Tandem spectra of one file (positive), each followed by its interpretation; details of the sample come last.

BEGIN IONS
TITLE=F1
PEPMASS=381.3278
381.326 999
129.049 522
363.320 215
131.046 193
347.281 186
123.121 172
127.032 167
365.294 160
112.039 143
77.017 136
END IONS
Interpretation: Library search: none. No confident formula. By mass alone: 112.039 C5H6NO2+. Eluted at 601 s.

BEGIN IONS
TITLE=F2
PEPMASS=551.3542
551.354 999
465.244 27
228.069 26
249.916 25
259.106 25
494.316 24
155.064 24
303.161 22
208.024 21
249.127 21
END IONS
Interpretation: The ion is C29H52NaO8+. This ion alone may not settle the call. Eluted at 570 s.

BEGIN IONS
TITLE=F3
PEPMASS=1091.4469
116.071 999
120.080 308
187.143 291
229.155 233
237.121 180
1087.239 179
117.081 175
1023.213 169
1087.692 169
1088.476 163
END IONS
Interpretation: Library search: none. No confident formula. By mass alone: 116.071 C5H10NO2+. Eluted at 401 s.

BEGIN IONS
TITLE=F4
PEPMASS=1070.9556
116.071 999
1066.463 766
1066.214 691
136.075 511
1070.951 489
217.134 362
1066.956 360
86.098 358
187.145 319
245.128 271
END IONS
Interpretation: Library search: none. No confident formula. By mass alone: 116.071 C5H10NO2+. Eluted at 372 s.

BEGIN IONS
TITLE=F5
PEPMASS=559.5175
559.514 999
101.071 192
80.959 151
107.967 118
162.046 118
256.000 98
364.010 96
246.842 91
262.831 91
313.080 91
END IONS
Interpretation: The ion is C34H68N2NaO2+. This ion alone may not settle the call. Eluted at 755 s.

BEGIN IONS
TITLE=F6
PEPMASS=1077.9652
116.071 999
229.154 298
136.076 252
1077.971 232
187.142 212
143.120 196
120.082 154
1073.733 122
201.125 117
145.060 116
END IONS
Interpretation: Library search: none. No confident formula. By mass alone: 145.060 C5H9N2O3+, 116.071 C5H10NO2+. Eluted at 396 s.

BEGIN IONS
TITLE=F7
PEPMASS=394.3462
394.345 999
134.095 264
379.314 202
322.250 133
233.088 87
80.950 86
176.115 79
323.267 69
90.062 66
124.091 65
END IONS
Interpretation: Ion formula probably C28H44N+. This spectrum alone may not be enough to confirm it. Eluted at 791 s.

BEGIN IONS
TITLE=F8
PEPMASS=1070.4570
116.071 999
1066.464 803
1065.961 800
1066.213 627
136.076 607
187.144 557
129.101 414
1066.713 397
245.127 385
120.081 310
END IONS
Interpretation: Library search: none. No confident formula. By mass alone: 120.081 C8H10N+, 116.071 C5H10NO2+. Often a marker: 120.081 (phenylalanine immonium); isomers are possible. Eluted at 375 s.

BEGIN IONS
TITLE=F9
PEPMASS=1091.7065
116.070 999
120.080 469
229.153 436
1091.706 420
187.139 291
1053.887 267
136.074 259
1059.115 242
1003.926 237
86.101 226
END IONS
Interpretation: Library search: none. No confident formula. By mass alone: 116.070 C5H10NO2+. Eluted at 404 s.

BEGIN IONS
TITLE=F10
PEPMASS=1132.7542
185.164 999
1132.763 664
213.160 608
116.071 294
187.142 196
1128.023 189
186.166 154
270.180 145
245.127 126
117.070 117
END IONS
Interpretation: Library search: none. No confident formula. By mass alone: 117.070 C9H9+, 116.071 C5H10NO2+. Eluted at 392 s.

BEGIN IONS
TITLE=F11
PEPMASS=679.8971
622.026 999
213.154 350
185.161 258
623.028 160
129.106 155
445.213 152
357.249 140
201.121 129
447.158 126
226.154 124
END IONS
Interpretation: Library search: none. No confident formula. Eluted at 380 s.

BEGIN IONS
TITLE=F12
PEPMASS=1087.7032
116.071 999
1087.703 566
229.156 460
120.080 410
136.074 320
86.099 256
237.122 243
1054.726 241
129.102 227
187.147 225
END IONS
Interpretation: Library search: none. No confident formula. By mass alone: 120.080 C8H10N+, 116.071 C5H10NO2+. Often a marker: 120.080 (phenylalanine immonium); isomers are possible. Eluted at 399 s.

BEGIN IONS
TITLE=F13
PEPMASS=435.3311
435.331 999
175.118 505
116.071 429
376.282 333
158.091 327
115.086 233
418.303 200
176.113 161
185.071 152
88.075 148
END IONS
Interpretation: Ion formula probably C24H43N4O3+. Eluted at 472 s.

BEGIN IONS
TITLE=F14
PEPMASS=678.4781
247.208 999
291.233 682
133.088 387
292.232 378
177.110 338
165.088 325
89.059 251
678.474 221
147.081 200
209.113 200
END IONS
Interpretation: The ion is C35H68NO11+. This scan alone may not settle the call. Some main peaks are unassigned, so the spectrum may be mixed. Eluted at 567 s.

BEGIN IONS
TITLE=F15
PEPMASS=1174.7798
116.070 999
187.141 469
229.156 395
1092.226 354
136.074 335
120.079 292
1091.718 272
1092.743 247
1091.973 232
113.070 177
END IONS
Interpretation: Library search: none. No confident formula. By mass alone: 116.070 C5H10NO2+, 113.070 C5H9N2O+. Eluted at 396 s.

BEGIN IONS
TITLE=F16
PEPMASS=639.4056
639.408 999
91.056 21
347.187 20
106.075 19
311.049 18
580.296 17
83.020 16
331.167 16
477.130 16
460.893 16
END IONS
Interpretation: The ion is C33H60NaO10+. This ion alone may not settle the call. Eluted at 568 s.

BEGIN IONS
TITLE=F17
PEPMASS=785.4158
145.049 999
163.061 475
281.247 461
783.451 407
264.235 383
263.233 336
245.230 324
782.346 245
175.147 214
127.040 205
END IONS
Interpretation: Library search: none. No confident formula. Eluted at 391 s.

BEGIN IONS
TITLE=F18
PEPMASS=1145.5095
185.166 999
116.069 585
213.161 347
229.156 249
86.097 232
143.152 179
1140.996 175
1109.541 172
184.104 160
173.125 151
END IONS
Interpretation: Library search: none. No confident formula. By mass alone: 86.097 C5H12N+. Often a marker: 86.097 (leucine or isoleucine immonium); isomers are possible. Eluted at 428 s.

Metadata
Source: Solanum tuberosum
Acquired on: maXis Impact
Strain: Mountain Rose
Flesh color: Red
Material: potato tuber
Method: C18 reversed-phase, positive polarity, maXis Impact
Treatment: raw (unprocessed)
Data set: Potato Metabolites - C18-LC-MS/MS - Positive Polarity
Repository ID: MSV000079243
